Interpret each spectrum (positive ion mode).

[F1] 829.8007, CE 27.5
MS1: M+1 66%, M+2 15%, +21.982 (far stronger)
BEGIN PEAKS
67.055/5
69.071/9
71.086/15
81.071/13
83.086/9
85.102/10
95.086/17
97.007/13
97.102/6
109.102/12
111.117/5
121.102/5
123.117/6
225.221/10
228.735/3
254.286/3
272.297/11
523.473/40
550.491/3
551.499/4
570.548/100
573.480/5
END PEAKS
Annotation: Fragments with one fitting formula: 123.117 C9H15+, 109.102 C8H13+, 97.102 C7H13+, 95.086 C7H11+, 85.102 C6H13+, 83.086 C6H11+, 81.071 C6H9+, 71.086 C5H11+, 69.071 C5H9+, 67.055 C5H7+. No formula scored well. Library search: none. Observed at 1284 s.

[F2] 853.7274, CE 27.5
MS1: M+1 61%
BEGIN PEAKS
69.071/8 C5H9+
71.086/11 C5H11+
81.071/14 C6H9+
83.086/14 C6H11+
85.102/8 C6H13+
95.086/18 C7H11+
97.102/9 C7H13+
109.102/11 C8H13+
123.117/7 C9H15+
549.489/14
552.508/6
553.511/14
554.514/9
571.471/14 C35H64NaO4+
575.504/12
577.520/13
578.523/12
579.527/25
580.530/20
597.487/17 C37H66NaO4+
599.503/11 C37H68NaO4+
853.727/100 C53H98NaO6+ precursor
END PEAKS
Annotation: The ion is C53H98NaO6+. Class: Glycerolipids. This scan alone may not settle the call. Estimated probability 0.94. Observed at 1283 s.

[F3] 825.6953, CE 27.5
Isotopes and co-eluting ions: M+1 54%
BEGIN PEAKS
67.055/10 C5H7+
69.071/9 C5H9+
71.086/20 C5H11+
81.071/19 C6H9+
83.086/21 C6H11+
85.102/14 C6H13+
95.086/27 C7H11+
97.007/7
97.102/12 C7H13+
109.102/17 C8H13+
111.117/8 C8H15+
123.117/11 C9H15+
237.222/8 C16H29O+
547.473/15
549.490/30
550.492/11
551.498/30
552.505/44
553.510/9
569.456/25 C35H62NaO4+
571.471/27 C35H64NaO4+
825.695/100 C51H94NaO6+ precursor
END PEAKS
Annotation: The ion is C51H94NaO6+. Estimated probability 0.93. Observed at 1284 s.

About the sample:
Sample origin: Homo sapiens
Acquired on: Thermo Q Exactive Orbitrap
Material: Adipocyte spheroids
Strain: TERT-hWA
Time: day 12
Treatment: adipogenic differentiation cocktail
Method: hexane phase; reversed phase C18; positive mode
Extract: hexane phase
Project: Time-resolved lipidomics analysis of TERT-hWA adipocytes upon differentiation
